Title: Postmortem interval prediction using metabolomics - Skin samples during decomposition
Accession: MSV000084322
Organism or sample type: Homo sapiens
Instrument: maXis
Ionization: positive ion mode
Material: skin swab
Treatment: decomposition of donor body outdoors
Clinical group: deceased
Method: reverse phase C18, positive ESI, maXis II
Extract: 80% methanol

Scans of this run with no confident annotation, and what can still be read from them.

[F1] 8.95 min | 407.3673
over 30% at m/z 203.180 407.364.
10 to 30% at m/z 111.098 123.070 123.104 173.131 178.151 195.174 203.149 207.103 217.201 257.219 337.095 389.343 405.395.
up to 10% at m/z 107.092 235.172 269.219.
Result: Best ion formula, uncertain: C30H47+. A better scan would help confirm this.

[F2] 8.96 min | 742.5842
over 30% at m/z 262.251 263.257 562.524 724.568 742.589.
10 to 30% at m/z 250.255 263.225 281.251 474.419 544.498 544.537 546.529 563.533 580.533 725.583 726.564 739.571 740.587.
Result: Ion C42H80NO9+, likely [M+H]+ of C42H79NO9; structure open. Likely class: Sphingolipids. (p = 0.75).
Peaks:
m/z 250.255 C17H32N+
m/z 262.251 C18H32N+
m/z 474.419 C27H56NO5+
m/z 544.498 C32H66NO5+
m/z 546.529 C36H68NO2+
m/z 562.524 C36H68NO3+
m/z 580.533 C36H70NO4+
m/z 724.568 C42H78NO8+ loss of H2O

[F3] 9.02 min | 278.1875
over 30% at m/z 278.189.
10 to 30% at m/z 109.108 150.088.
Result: Composition C20H24N+; not identified further. A better scan would help confirm this.
